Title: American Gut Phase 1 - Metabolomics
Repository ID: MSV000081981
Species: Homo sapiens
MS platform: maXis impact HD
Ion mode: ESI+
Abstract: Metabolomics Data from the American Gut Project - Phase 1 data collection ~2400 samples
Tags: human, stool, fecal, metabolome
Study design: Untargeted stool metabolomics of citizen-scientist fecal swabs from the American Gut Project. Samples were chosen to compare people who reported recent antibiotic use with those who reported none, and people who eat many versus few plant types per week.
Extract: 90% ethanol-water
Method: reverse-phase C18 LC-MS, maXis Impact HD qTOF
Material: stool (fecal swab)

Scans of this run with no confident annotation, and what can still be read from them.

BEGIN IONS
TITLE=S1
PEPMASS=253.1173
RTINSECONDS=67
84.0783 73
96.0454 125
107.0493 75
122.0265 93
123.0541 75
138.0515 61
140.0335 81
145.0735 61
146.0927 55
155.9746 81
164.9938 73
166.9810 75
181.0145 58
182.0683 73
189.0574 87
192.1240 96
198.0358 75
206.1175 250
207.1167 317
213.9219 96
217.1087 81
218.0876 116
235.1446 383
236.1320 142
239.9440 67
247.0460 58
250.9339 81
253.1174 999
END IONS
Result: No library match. No confident formula. Fragments with one fitting formula: 140.0335 C6H6NO3+, 107.0493 C7H7O+.

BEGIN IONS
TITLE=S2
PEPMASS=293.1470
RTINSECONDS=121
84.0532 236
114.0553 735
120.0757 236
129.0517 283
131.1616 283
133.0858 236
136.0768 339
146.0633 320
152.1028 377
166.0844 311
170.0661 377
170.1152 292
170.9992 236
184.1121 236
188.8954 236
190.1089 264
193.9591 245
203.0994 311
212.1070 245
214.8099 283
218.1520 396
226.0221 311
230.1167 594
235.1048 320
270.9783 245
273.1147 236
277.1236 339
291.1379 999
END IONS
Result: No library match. No confident formula. Fragments with one fitting formula: 133.0858 C6H13O3+, 114.0553 C5H8NO2+. Often a marker: 133.0858 (polyethylene glycol unit); isomers are possible.

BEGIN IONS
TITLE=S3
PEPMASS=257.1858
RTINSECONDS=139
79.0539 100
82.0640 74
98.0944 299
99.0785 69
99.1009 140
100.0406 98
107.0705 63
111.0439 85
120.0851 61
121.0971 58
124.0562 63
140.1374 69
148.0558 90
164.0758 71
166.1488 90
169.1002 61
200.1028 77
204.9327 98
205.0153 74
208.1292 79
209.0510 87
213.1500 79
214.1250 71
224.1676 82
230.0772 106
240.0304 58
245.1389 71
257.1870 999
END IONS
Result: The ion is C13H25N2O3+. This scan alone may not settle the call.

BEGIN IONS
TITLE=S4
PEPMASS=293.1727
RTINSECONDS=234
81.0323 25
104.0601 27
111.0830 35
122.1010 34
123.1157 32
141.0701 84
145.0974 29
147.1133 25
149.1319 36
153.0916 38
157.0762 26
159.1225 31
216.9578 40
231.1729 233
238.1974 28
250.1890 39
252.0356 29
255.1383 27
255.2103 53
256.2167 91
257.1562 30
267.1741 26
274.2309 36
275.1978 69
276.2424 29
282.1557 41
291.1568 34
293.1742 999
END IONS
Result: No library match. No confident formula. Mass differences fit C6H10O4 to 147.1133. Fragments with one fitting formula: 157.0762 C10H9N2+, 149.1319 C11H17+, 145.0974 C6H13N2O2+.

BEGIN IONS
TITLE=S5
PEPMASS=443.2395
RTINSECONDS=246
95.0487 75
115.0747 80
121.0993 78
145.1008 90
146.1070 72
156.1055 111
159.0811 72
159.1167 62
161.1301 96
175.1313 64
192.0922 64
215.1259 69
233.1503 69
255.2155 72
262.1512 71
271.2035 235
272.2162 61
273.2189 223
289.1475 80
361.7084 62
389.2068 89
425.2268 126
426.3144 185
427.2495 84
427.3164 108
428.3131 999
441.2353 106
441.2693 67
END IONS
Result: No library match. No confident formula. Fragments with one fitting formula: 159.1167 C12H15+, 145.1008 C11H13+, 95.0487 C6H7O+.

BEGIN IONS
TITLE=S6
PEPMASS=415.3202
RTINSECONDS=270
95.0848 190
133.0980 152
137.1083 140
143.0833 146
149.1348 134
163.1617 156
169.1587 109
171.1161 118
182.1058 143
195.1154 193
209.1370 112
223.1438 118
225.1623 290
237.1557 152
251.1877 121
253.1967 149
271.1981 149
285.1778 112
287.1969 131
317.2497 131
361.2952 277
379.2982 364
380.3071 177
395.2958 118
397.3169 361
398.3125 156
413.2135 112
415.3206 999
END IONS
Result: The ion is C27H43O3+.

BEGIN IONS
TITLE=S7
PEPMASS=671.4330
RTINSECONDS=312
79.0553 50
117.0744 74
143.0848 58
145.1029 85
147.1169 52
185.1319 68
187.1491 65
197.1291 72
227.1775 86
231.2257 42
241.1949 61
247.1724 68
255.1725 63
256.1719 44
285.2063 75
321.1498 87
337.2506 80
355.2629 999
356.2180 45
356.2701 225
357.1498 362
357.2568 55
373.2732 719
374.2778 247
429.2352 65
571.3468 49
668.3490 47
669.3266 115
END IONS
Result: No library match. No confident formula. Fragments with one fitting formula: 147.1169 C11H15+, 143.0848 C11H11+.

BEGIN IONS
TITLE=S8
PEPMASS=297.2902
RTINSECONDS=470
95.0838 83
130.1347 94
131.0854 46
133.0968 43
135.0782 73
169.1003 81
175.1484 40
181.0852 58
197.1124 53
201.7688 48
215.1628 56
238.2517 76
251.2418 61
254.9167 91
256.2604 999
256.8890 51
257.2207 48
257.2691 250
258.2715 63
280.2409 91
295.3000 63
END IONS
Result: Best ion formula, uncertain: C18H37N2O+. Another ion of the same compound would help confirm this. Much of the strong signal is not assigned to this ion.

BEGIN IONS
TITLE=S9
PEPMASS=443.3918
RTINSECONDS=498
81.0671 87
97.1020 157 C7H13+
109.1018 195 C8H13+
121.1027 149
127.0747 84 C7H11O2+
139.1111 87 C9H15O+
147.1213 87
157.1013 105
175.1521 128 C10H23S+
177.1625 114
187.1087 111
189.1664 96 C11H25S+
196.0892 82
201.1694 105
203.1146 93
217.1619 82 C12H25OS+
217.1966 134
229.1967 87
231.2149 87
273.2521 82
275.2379 87
329.2834 87
341.2880 90 C21H41OS+ loss of C6H14O
347.2623 82
397.3532 84
401.3729 99
425.3802 999 C27H53OS+ loss of H2O
441.3288 163
END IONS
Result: Best ion formula, uncertain: C27H55O2S+. Estimated probability 0.57.

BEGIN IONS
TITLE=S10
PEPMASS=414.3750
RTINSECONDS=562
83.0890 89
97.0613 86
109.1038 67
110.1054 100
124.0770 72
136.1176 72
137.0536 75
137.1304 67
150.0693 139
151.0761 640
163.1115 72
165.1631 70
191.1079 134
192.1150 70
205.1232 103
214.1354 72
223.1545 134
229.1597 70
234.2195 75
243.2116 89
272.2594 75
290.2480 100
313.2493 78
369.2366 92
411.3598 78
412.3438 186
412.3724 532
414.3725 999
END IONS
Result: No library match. No confident formula. Fragments with one fitting formula: 165.1631 C12H21+, 163.1115 C11H15O+.
